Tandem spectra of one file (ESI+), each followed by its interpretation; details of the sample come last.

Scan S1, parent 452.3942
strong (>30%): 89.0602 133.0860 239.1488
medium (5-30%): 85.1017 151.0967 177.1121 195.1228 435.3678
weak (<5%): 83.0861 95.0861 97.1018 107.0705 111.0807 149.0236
Likely CCCCCCCCCCCCCCOCCOCCOCCOCCOCCO or a close isomer (C24H50O6, [M+NH4]+). Class: Organooxygen compounds. (p = 0.73). RT 11.2 min.
Ranked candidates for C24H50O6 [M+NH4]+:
CCCCCCCCCCCCCCOCCOCCOCCOCCOCCO 73%
not listed 27%
Peaks:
435.3678: C24H51O6+
239.1488: C10H23O6+
195.1228: C8H19O5+
151.0967: C6H15O4+
85.1017: C6H13+
83.0861: C6H11+

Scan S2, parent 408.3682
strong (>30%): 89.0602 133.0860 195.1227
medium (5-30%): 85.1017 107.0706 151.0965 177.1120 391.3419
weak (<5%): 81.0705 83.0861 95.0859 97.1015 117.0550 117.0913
Tentatively 2-[2-[2-(2-tetradecoxyethoxy)ethoxy]ethoxy]ethanol, CCCCCCCCCCCCCCOCCOCCOCCOCCO or a related isomer (C22H46O5, [M+NH4]+). Class: Organooxygen compounds. (p = 0.69). RT 11.2 min.
Ranked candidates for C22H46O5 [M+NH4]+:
2-[2-[2-(2-tetradecoxyethoxy)ethoxy]ethoxy]ethanol, CCCCCCCCCCCCCCOCCOCCOCCOCCO 69%
not listed 31%
Peaks:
391.3419: C22H47O5+
195.1227: C8H19O5+
151.0965: C6H15O4+
107.0706: C4H11O3+
85.1017: C6H13+

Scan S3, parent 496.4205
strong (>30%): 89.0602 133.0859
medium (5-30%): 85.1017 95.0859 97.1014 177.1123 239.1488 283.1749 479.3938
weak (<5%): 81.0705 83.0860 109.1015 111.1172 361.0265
Likely formula C26H54O7 ([M+NH4]+, ion C26H58NO7+). (p = 0.87). RT 11.2 min.
Ranked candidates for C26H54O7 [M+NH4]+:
3,6,9,12,15,18-Hexaoxadotriacontan-1-ol, CCCCCCCCCCCCCCOCCOCCOCCOCCOCCOCCO 30%
CCCCCCCCCCCCC(C)OCCOCCOCCOCCOCCOCCO (in silico) 7%
not listed 63%
Peaks:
479.3938: C26H55O7+
283.1749: C12H27O7+
239.1488: C10H23O6+
109.1015: C8H13+
97.1014: C7H13+
95.0859: C7H11+
85.1017: C6H13+

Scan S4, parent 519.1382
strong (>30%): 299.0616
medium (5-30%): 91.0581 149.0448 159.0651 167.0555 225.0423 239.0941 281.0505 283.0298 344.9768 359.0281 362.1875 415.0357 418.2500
Low-mass fragments fit 149.0448 C5H9O5+. No confident formula. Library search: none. RT 11.3 min.

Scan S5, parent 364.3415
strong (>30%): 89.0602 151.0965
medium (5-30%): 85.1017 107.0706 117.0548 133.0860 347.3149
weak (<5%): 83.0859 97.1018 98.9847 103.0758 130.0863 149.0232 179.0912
Tentatively 2-[2-(2-tetradecoxyethoxy)ethoxy]ethanol, CCCCCCCCCCCCCCOCCOCCOCCO or a related isomer (C20H42O4, [M+NH4]+). Class: Organooxygen compounds. (p = 0.61). RT 11.3 min.
Ranked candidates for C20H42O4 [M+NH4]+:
2-[2-(2-tetradecoxyethoxy)ethoxy]ethanol, CCCCCCCCCCCCCCOCCOCCOCCO 61%
not listed 39%
Peaks:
151.0965: C6H15O4+
117.0548: C5H9O3+
107.0706: C4H11O3+
85.1017: C6H13+

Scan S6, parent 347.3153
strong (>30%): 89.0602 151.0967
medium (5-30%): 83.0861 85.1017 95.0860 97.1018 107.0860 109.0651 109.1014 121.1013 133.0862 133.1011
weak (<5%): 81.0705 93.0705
Tentatively 2-[2-(2-tetradecoxyethoxy)ethoxy]ethanol, CCCCCCCCCCCCCCOCCOCCOCCO or a related isomer (C20H42O4, [M+H]+). Class: Organooxygen compounds. (p = 0.70). RT 11.3 min.
Ranked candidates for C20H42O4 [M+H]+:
2-[2-(2-tetradecoxyethoxy)ethoxy]ethanol, CCCCCCCCCCCCCCOCCOCCOCCO 70%
not listed 30%
Peaks:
151.0967: C6H15O4+
133.1011: C10H13+
109.1014: C8H13+
109.0651: C7H9O+
107.0860: C8H11+
97.1018: C7H13+
95.0860: C7H11+
93.0705: C7H9+
85.1017: C6H13+
83.0861: C6H11+
81.0705: C6H9+

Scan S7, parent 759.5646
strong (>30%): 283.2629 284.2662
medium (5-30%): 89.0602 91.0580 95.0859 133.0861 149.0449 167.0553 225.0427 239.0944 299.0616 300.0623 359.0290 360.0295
Low-mass fragments fit 149.0449 C5H9O5+, 133.0861 C6H13O3+, 95.0859 C7H11+, 89.0602 C4H9O2+. Commonly read as 89.0602 (polyethylene glycol unit), though other structures fit. No confident formula. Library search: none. RT 11.3 min.

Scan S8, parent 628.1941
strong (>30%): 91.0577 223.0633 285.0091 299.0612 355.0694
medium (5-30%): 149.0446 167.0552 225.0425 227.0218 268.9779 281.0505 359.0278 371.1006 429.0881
Likely siloxane background ion. (p = 0.95). RT 11.4 min.

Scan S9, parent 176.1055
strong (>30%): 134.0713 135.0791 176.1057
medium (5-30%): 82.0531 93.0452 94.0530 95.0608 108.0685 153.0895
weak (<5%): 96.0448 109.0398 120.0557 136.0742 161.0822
Low-mass fragments fit 134.0713 C7H8N3+. No confident formula. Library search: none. RT 11.5 min.

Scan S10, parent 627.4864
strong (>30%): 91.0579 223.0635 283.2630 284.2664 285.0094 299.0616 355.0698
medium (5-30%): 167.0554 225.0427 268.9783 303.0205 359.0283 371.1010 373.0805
Likely siloxane background ion. (p = 0.95). RT 11.5 min.

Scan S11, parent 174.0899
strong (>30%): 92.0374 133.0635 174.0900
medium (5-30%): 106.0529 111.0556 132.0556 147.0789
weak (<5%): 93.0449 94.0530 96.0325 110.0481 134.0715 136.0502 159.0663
Precursor loses HCN to 147.0789. Low-mass fragments fit 134.0715 C7H8N3+, 132.0556 C7H6N3+. No confident formula. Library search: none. RT 11.5 min.

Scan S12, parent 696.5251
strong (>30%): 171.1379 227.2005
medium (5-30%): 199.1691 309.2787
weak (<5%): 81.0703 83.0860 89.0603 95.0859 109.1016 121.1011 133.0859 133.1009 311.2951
Tentatively CCCCCCCCCCCC(=O)OCCOCCOCCOCCOCCOCCOCCOCCOC(=O)CCCCCCC or a related isomer (C36H70O11, [M+NH4]+). Class: Fatty Acyls. (p = 0.60). RT 11.6 min.
Ranked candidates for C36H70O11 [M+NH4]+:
CCCCCCCCCCCC(=O)OCCOCCOCCOCCOCCOCCOCCOCCOC(=O)CCCCCCC 60%
CCCCCCCCCCCC(=O)OCCOCCOCCOCCOCCOCCOCCOCCOC(=O)C(CC)CCCC 13%
not listed 27%
Peaks:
309.2787: C20H37O2+
227.2005: C14H27O2+
199.1691: C12H23O2+
171.1379: C10H19O2+

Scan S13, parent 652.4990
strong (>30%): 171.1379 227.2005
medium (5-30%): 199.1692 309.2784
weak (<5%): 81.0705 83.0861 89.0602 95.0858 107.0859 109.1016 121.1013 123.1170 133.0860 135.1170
Tentatively CCCCCCCCCCCC(=O)OCCOCCOCCOCCOCCOCCOCCOC(=O)CCCCCCC or a related isomer (C34H66O10, [M+NH4]+). Class: Fatty Acyls. (p = 0.53). RT 11.6 min.
Ranked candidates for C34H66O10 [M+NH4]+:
CCCCCCCCCCCC(=O)OCCOCCOCCOCCOCCOCCOCCOC(=O)CCCCCCC 53%
CCCCCCCCCCCC(=O)OCCOCCOCCOCCOCCOCCOCCOC(=O)C(CC)CCCC 21%
not listed 26%
Peaks:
227.2005: C14H27O2+
199.1692: C12H23O2+
171.1379: C10H19O2+

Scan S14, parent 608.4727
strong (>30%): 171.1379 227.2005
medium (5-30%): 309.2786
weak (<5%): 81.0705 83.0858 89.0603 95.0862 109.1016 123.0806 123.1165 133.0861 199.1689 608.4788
Tentatively CCCCCCCCCCCC(=O)OCCOCCOCCOCCOCCOCCOC(=O)CCCCCCC or a related isomer (C32H62O9, [M+NH4]+). (p = 0.66). RT 11.6 min.
Ranked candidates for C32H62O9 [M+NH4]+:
CCCCCCCCCCCC(=O)OCCOCCOCCOCCOCCOCCOC(=O)CCCCCCC 66%
CCCCCCCCCCCC(=O)OCCOCCOCCOCCOCCOCCOC(=O)C(CC)CCCC 9%
not listed 25%
Peaks:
608.4788: C32H66NO9+ (precursor)
309.2786: C20H37O2+
227.2005: C14H27O2+
199.1689: C12H23O2+
171.1379: C10H19O2+

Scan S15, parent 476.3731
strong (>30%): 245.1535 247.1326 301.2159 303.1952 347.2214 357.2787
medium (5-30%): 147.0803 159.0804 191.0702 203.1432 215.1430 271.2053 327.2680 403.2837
Likely formula C29H46O4 ([M+NH4]+, ion C29H50NO4+). (p = 0.88). RT 11.7 min.
Peaks:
357.2787: C24H37O2+
347.2214: C21H31O4+
327.2680: C23H35O+
303.1952: C19H27O3+
271.2053: C19H27O+
247.1326: C15H19O3+
245.1535: C16H21O2+
215.1430: C15H19O+
203.1432: C14H19O+
191.0702: C11H11O3+
159.0804: C11H11O+
147.0803: C10H11O+

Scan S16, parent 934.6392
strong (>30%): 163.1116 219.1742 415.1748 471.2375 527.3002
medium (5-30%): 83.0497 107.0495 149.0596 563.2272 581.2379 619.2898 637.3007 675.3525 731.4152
[M+NH4]+ of C56H84O10, probably CC(C)(C)c1cc(CCC(=O)OCC(CO)(COC(=O)CCc2cc(C(C)(C)C)c(O)c(C(C)(C)C)c2)COC(=O)CCc2cc(C(C)(C)C)c(O)c(C(C)(C)C)c2)cc(C(C)(C)C)c1O. (p = 0.74). RT 11.7 min.
Ranked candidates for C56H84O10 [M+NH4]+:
CC(C)(C)c1cc(CCC(=O)OCC(CO)(COC(=O)CCc2cc(C(C)(C)C)c(O)c(C(C)(C)C)c2)COC(=O)CCc2cc(C(C)(C)C)c(O)c(C(C)(C)C)c2)cc(C(C)(C)C)c1O 74%
not listed 26%
Peaks:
637.3007: C36H45O10+
581.2379: C32H37O10+
527.3002: C31H43O7+
471.2375: C27H35O7+
415.1748: C23H27O7+
219.1742: C15H23O+
163.1116: C11H15O+
149.0596: C9H9O2+
107.0495: C7H7O+ hydroxybenzyl
83.0497: C5H7O+

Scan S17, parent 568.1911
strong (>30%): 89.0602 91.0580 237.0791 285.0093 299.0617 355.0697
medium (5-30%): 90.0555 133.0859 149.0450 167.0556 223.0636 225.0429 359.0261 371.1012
Low-mass fragments fit 149.0450 C5H9O5+, 133.0859 C6H13O3+, 90.0555 C3H8NO2+, 89.0602 C4H9O2+. Commonly read as 133.0859 (polyethylene glycol unit), 89.0602 (polyethylene glycol unit), though other structures fit. No confident formula. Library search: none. RT 11.7 min.

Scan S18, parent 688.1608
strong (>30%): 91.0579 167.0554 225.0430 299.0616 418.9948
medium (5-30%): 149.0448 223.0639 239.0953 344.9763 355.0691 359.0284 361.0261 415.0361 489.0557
Likely siloxane background ion. (p = 0.95). RT 11.7 min.

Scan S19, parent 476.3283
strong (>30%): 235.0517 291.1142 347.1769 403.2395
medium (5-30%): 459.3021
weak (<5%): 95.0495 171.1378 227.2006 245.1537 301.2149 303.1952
Tentatively bis(2,4-ditert-butylphenyl) hydrogen phosphite, CC(C)(C)c1ccc(OP(O)Oc2ccc(C(C)(C)C)cc2C(C)(C)C)c(C(C)(C)C)c1 (C28H43O3P, [M+NH4]+). Class: Benzene and substituted derivatives. (p = 0.57). RT 11.8 min.
Ranked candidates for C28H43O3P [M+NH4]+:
bis(2,4-ditert-butylphenyl) hydrogen phosphite, CC(C)(C)c1ccc(OP(O)Oc2ccc(C(C)(C)C)cc2C(C)(C)C)c(C(C)(C)C)c1 57%
not listed 43%
Peaks:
459.3021: C28H44O3P+
403.2395: C24H36O3P+
347.1769: C20H28O3P+
291.1142: C16H20O3P+
235.0517: C12H12O3P+

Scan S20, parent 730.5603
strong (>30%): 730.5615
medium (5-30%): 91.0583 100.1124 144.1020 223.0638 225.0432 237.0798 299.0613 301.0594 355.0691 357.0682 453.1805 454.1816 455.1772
Best ion formula, uncertain: C42H77NNaO7+. Another ion of the same compound would help confirm this. RT 11.8 min.

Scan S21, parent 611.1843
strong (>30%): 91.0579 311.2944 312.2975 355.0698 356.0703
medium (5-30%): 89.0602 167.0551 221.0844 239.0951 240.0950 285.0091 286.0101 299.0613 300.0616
Low-mass fragments fit 89.0602 C4H9O2+. No confident formula. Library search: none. RT 11.8 min.

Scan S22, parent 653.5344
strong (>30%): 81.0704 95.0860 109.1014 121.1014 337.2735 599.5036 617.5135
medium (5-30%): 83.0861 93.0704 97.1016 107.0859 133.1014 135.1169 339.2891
Best ion formula, uncertain: C39H73O7+. RT 11.8 min.
Peaks:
617.5135: C39H69O5+
599.5036: C39H67O4+
339.2891: C21H39O3+
337.2735: C21H37O3+
135.1169: C10H15+
133.1014: C10H13+
109.1014: C8H13+
107.0859: C8H11+
97.1016: C7H13+
95.0860: C7H11+
93.0704: C7H9+
83.0861: C6H11+
81.0704: C6H9+

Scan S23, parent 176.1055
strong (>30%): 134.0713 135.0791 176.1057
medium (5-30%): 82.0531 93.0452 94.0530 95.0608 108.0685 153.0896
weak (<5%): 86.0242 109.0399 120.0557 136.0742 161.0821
Low-mass fragments fit 134.0713 C7H8N3+. No confident formula. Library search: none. RT 11.8 min.

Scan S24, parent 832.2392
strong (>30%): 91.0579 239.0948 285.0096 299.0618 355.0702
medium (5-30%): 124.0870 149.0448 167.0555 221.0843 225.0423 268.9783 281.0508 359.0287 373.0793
Low-mass fragments fit 149.0448 C5H9O5+, 124.0870 C6H10N3+. No confident formula. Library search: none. RT 11.9 min.

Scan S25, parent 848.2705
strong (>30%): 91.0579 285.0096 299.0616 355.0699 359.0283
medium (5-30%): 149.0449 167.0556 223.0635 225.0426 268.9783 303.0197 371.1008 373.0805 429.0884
Likely siloxane background ion. (p = 0.95). RT 11.9 min.

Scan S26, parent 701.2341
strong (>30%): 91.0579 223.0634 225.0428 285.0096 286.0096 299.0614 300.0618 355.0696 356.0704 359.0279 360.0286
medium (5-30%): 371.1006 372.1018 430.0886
Likely siloxane background ion. (p = 0.95). RT 11.9 min.

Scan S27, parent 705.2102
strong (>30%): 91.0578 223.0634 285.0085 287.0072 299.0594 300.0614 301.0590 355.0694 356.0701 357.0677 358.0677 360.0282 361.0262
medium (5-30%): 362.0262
No confident formula. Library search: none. RT 12.0 min.

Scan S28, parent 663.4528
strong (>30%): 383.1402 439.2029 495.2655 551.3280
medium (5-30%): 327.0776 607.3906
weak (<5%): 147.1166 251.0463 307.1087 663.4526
Precursor loses C4H8 to 607.3906. Candidate ion formulas, none certain: C44H59N2O3+, score 0.14. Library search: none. RT 12.0 min.

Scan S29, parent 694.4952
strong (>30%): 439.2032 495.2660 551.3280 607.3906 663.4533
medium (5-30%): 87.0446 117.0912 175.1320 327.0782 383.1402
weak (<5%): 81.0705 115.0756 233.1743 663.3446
Low-mass fragments fit 117.0912 C6H13O2+, 87.0446 C4H7O2+. No confident formula. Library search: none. RT 12.0 min.

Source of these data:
Source given for the study: environmental samples
Mass spectrometer: Q Exactive
Preparation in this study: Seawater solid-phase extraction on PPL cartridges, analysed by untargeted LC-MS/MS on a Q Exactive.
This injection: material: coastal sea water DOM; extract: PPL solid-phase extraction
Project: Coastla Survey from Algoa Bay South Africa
